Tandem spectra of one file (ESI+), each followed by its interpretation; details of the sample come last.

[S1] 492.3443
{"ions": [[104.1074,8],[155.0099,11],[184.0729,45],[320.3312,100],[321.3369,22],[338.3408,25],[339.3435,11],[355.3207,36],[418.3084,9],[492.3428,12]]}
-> C25H51NO6P+; most likely C25H50NO6P as [M+H]+. No structure assigned. Confidence 0.82. RT = 471 s.
Peak assignments: 104.1074 = C5H14NO+; 155.0099 = C3H8O5P+; 320.3312 = C22H42N+; 338.3408 = C22H44NO+; 355.3207 = C22H43O3+; 418.3084 = C22H45NO4P+ loss of C3H6O2; 492.3428 = C25H51NO6P+ precursor

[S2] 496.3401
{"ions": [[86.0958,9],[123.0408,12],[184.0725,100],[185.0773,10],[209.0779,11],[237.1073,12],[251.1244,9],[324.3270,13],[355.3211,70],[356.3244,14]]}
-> The ion is C24H51NO7P+. RT = 473 s

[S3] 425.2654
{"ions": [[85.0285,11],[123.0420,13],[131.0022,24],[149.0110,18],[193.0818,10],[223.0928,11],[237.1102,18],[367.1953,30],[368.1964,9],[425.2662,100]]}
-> By mass alone: 85.0285 C4H5O2+. RT = 473 s

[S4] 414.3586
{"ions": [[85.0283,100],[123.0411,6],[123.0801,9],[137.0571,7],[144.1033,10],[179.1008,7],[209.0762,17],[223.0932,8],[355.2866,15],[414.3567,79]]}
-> Tentative composition C24H48NO4+. A better scan would help confirm this. Confidence 0.87. RT = 474 s.
Peak assignments: 85.0283 = C4H5O2+; 123.0801 = C8H11O+; 414.3567 = C24H48NO4+ precursor

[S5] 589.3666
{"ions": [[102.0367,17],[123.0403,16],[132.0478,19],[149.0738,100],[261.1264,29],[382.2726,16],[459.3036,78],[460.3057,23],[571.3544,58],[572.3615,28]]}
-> Mass differences fit H2O to 571.3544. RT = 484 s

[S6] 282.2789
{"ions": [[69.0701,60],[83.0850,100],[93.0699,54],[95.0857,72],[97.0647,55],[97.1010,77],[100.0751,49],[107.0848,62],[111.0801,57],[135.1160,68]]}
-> A weak lead: FA 18:1 amide, C18H35NO, [M+H]+. Confidence 0.51. RT = 505 s.
Peak assignments: 69.0701 = C5H9+; 83.0850 = C6H11+; 93.0699 = C7H9+; 95.0857 = C7H11+; 97.0647 = C6H9O+; 97.1010 = C7H13+; 100.0751 = C5H10NO+; 107.0848 = C8H11+; 111.0801 = C7H11O+; 135.1160 = C10H15+

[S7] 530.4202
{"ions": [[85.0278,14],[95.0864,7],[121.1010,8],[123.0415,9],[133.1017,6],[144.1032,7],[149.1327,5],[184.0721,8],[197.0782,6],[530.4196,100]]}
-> By mass alone: 149.1327 C11H17+, 121.1010 C9H13+, 85.0278 C4H5O2+. RT = 514 s

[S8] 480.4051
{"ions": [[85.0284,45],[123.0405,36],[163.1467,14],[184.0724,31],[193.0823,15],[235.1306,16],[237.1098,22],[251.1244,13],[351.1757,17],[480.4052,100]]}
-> By mass alone: 85.0284 C4H5O2+. RT = 518 s

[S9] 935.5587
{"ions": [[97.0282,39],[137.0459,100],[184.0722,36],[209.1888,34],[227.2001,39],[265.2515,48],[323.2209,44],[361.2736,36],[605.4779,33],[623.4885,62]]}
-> By mass alone: 97.0282 C5H5O2+. RT = 518 s

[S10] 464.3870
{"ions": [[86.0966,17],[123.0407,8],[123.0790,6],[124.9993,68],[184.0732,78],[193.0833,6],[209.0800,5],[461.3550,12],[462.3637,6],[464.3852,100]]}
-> Tentative composition C25H55NO4P+. Confidence 0.86. RT = 519 s.
Structure candidates, most likely first: 0.07 CC(C)CCCC(C)CCCC(C)CCCC(C)CCOP(=O)([O-])OCC[N+](C)(C)C as [M+H]+; 0.04 2-[hydroxy(icosoxy)phosphoryl]oxyethyl-trimethylazanium, CCCCCCCCCCCCCCCCCCCCOP(=O)(O)OCC[N+](C)(C)C as [M+H]+; 0.89 not listed
Peak assignments: 86.0966 = C5H12N+; 124.9993 = C2H6O4P+; 464.3852 = C25H55NO4P+ precursor

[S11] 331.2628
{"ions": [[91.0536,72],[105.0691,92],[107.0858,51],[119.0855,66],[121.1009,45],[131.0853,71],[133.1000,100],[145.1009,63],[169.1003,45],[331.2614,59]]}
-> C22H35O2+; most likely C22H34O2 as [M+H]+. No structure assigned. Class: Fatty Acyls. Confidence 0.78. RT = 521 s.
Peak assignments: 91.0536 = C7H7+; 105.0691 = C8H9+; 107.0858 = C8H11+; 119.0855 = C9H11+; 121.1009 = C9H13+; 131.0853 = C10H11+; 133.1000 = C10H13+; 145.1009 = C11H13+; 169.1003 = C13H13+; 331.2614 = C22H35O2+ precursor

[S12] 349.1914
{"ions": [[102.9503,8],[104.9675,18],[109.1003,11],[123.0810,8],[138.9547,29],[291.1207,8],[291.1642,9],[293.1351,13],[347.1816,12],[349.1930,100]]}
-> By mass alone: 109.1003 C8H13+. RT = 527 s

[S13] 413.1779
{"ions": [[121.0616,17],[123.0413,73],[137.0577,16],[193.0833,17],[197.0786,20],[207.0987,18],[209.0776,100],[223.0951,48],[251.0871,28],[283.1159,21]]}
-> C18H30NaO9+; most likely C18H30O9 as [M+Na]+. No structure assigned. Confidence 0.81. RT = 529 s.
Peak assignments: 121.0616 = C6H10NaO+; 123.0413 = C5H8NaO2+; 137.0577 = C6H10NaO2+; 193.0833 = C9H14NaO3+; 197.0786 = C8H14NaO4+; 207.0987 = C10H16NaO3+; 209.0776 = C9H14NaO4+; 223.0951 = C12H15O4+; 283.1159 = C14H19O6+

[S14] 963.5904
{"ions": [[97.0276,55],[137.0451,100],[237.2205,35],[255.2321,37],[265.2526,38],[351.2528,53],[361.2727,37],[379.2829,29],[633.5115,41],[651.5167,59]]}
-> By mass alone: 137.0451 C5H5N4O+. RT = 543 s

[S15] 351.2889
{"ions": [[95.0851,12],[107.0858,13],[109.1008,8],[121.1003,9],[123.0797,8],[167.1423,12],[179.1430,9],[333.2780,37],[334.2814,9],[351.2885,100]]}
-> [M+H]+ of C22H38O3; a weak lead is 3,4-Dimethyl-5-pentyl-2-furanundecanoic acid, CCCCCc1oc(CCCCCCCCCCC(=O)O)c(C)c1C or something close to it. Confidence 0.52. RT = 544 s.
Structure candidates for C22H38O3 [M+H]+, most likely first: 0.41 3,4-Dimethyl-5-pentyl-2-furanundecanoic acid, CCCCCc1oc(CCCCCCCCCCC(=O)O)c(C)c1C; 0.04 11-(5-hexyl-4-methylfuran-2-yl)undecanoic acid, CCCCCCc1oc(CCCCCCCCCCC(=O)O)cc1C; 0.55 not listed
Peak assignments: 95.0851 = C7H11+; 107.0858 = C8H11+; 109.1008 = C8H13+; 121.1003 = C9H13+; 123.0797 = C8H11O+; 167.1423 = C11H19O+; 179.1430 = C12H19O+; 333.2780 = C22H37O2+ loss of H2O; 351.2885 = C22H39O3+ precursor

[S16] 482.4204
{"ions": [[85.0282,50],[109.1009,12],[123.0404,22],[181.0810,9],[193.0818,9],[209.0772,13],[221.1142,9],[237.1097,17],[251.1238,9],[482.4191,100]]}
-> By mass alone: 109.1009 C8H13+, 85.0282 C4H5O2+. RT = 556 s

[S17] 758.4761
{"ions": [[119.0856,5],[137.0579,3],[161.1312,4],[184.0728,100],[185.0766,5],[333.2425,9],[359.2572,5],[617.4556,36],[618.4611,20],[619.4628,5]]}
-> Tentative composition C43H69NO8P+. Class: Glycerophospholipids. Confidence 0.54. RT = 559 s.
Peak assignments: 119.0856 = C9H11+; 161.1312 = C12H17+; 333.2425 = C21H33O3+; 359.2572 = C23H35O3+; 617.4556 = C41H61O4+; 618.4611 = C37H65NO4P+

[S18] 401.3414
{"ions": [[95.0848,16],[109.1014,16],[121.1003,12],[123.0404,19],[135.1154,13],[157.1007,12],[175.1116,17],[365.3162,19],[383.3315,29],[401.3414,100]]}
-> The ion is C27H45O2+. RT = 563 s

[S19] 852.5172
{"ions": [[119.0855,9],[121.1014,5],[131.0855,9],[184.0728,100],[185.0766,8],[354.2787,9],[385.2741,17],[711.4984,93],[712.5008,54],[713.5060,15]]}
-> Tentative composition C49H75NO9P+. Confidence 0.63. RT = 571 s.
Peak assignments: 119.0855 = C9H11+; 121.1014 = C9H13+; 131.0855 = C10H11+; 354.2787 = C24H36NO+; 385.2741 = C25H37O3+; 711.4984 = C47H67O5+

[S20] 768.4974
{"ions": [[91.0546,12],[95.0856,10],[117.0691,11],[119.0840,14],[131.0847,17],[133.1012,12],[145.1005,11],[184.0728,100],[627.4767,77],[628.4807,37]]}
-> Tentative composition C45H71NO7P+. Confidence 0.86. RT = 573 s.
Peak assignments: 91.0546 = C7H7+; 95.0856 = C7H11+; 117.0691 = C9H9+; 131.0847 = C10H11+; 133.1012 = C10H13+; 145.1005 = C11H13+; 627.4767 = C43H63O3+

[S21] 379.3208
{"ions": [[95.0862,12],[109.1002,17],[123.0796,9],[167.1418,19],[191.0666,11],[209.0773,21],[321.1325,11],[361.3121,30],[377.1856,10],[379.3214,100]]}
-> Tentative composition C24H43O3+. RT = 577 s

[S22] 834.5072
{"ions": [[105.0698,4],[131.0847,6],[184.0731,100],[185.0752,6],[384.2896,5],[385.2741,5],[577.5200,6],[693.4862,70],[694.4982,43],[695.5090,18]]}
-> Mass differences fit C2H8NO4P to 693.4862. By mass alone: 131.0847 C10H11+. RT = 579 s

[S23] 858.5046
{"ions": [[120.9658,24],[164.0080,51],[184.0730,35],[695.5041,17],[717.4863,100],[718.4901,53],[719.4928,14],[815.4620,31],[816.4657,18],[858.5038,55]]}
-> Tentative composition C49H74NNaO8P+. Confidence 0.54. RT = 598 s.
Peak assignments: 164.0080 = C2H8NNaO4P+; 695.5041 = C47H67O4+; 718.4901 = C43H70NNaO4P+; 815.4620 = C47H69NaO8P+ loss of C2H5N; 816.4657 = C47H70NaO8P+•; 858.5038 = C49H74NNaO8P+ precursor

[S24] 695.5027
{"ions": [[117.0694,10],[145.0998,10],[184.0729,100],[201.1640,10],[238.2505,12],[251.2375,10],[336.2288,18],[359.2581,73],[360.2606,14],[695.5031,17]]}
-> By mass alone: 117.0694 C9H9+. RT = 600 s

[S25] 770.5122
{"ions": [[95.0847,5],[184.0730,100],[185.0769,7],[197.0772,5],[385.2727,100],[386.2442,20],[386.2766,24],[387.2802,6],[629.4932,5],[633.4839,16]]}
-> Tentative composition C45H73NO7P+. Confidence 0.83. RT = 607 s.
Peak assignments: 95.0847 = C7H11+; 385.2727 = C25H37O3+; 386.2442 = C20H37NO4P+; 629.4932 = C43H65O3+

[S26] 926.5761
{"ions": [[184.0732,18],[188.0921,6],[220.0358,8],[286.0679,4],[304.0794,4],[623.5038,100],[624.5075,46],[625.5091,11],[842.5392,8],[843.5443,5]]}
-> [M+H]+ of C49H84NO13P; a weak lead is CCC=CCC=CCC=CCC=CCC=CCC=CCCC(=O)OC(COC(=O)CCCCCCCCCCCCCCC)COP(=O)(O)OCCNCC1(O)OCC(O)C(O)C1O or something close to it. Confidence 0.57. RT = 617 s.
Structure candidates for C49H84NO13P [M+H]+, most likely first: 0.57 CCC=CCC=CCC=CCC=CCC=CCC=CCCC(=O)OC(COC(=O)CCCCCCCCCCCCCCC)COP(=O)(O)OCCNCC1(O)OCC(O)C(O)C1O; 0.43 not listed
Peak assignments: 188.0921 = C8H14NO4+; 220.0358 = C7H11NO5P+; 623.5038 = C41H67O4+

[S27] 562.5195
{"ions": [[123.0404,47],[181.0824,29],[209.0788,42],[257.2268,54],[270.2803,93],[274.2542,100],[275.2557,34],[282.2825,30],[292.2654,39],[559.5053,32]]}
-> No annotation. RT = 662 s

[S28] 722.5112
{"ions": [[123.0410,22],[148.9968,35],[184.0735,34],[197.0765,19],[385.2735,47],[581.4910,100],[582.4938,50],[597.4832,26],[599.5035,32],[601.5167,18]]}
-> Tentative composition C41H73NO7P+. RT = 662 s

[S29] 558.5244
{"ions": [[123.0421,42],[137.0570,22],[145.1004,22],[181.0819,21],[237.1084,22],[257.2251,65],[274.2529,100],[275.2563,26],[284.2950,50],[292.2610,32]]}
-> Tentative composition C37H68NO2+. RT = 676 s

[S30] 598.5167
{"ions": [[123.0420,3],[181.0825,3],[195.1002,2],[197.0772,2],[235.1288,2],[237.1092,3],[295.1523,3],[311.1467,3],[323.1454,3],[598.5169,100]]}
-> The ion is C37H69NNaO3+. Another ion of the same compound would help confirm this. RT = 678 s

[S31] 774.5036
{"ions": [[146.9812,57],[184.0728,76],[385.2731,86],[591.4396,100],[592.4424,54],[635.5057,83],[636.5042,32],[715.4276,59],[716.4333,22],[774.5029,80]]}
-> C42H74NNaO8P+; most likely C42H74NO8P as [M+Na]+. No structure assigned. Confidence 0.89. RT = 702 s.
Peak assignments: 146.9812 = C2H5NaO4P+; 385.2731 = C25H37O3+; 591.4396 = C39H59O4+; 592.4424 = C33H64NNaO4P+; 715.4276 = C39H65NaO8P+ loss of C3H9N; 774.5029 = C42H74NNaO8P+ precursor

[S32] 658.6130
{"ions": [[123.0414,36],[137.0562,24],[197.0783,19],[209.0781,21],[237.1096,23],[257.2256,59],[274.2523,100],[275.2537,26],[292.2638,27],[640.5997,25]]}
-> C43H80NO3+; most likely C43H79NO3 as [M+H]+. No structure assigned. RT = 765 s

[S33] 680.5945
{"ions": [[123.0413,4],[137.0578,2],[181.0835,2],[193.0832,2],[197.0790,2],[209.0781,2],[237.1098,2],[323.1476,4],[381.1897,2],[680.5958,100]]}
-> Tentative composition C43H79NNaO3+. Another ion of the same compound would help confirm this. RT = 766 s

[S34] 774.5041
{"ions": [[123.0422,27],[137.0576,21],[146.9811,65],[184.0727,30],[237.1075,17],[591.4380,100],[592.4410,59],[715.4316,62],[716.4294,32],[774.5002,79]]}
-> C42H74NNaO8P+; most likely C42H74NO8P as [M+Na]+. No structure assigned. Confidence 0.94. RT = 770 s.
Peak assignments: 123.0422 = C5H8NaO2+; 137.0576 = C6H10NaO2+; 146.9811 = C2H5NaO4P+; 715.4316 = C39H65NaO8P+ loss of C3H9N; 774.5002 = C42H74NNaO8P+ precursor

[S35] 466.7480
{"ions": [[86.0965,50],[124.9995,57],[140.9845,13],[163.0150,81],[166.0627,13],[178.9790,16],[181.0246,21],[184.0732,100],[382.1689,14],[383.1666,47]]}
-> By mass alone: 86.0965 C5H12N+. RT = 793 s

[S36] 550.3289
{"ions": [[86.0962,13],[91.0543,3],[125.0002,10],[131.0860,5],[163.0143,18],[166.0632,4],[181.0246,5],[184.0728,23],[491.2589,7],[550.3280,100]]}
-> Tentative composition C30H49NO6P+. Confidence 0.59. RT = 793 s.
Peak assignments: 86.0962 = C5H12N+; 91.0543 = C7H7+; 125.0002 = C2H6O4P+; 131.0860 = C10H11+; 163.0143 = C5H8O4P+; 166.0632 = C5H13NO3P+; 181.0246 = C5H10O5P+; 550.3280 = C30H49NO6P+ precursor

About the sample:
Source given for the study: Homo sapiens
Acquired on: maXis
Material: anchovies
Extract: ethanol
Method: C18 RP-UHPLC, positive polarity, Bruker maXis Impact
Data set: CIAO C18-LC-MS/MS Positive Polarity
MassIVE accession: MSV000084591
